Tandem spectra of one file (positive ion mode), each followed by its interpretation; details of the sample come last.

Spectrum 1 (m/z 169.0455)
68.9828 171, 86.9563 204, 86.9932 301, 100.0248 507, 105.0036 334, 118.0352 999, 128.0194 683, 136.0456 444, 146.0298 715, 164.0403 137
Likely magnesium adduct ion: MgC5H9N2O3+. Confidence 0.85. Retention time: 6.8 min.

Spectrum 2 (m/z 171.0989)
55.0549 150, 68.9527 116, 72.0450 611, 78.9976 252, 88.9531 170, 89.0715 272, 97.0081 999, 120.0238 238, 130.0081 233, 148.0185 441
Ion formula probably C7H16NaO3+. This ion alone may not settle the call. Some main peaks are unassigned, so the spectrum may be mixed. Retention time: 6.8 min.

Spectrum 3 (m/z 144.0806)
56.9655 44, 60.0563 22, 84.9603 188, 91.0547 22 C7H7+, 102.9706 45, 115.0546 91 C9H7+, 116.0496 25 C8H6N+, 117.0576 44 C8H7N+•, 117.0702 180 C9H9+, 144.0808 999 C10H10N+ precursor
The ion is C10H10N+. Confidence 0.98. Retention time: 6.8 min.

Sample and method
Source: Arabidopsis thaliana
Mass spectrometer: Q Exactive
Preparation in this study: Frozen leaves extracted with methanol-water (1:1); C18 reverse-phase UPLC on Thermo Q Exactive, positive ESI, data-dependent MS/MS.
This injection: extract: methanol-water (1:1); treatment: wounding; time: 1 h after wounding; setting: ambient light; method: C18 reverse phase, positive ESI, Q Exactive; genotype: sulfotransferase 2a mutant; material: leaves
Data set: Athaliana WT mutant 0-6h positive mode
MassIVE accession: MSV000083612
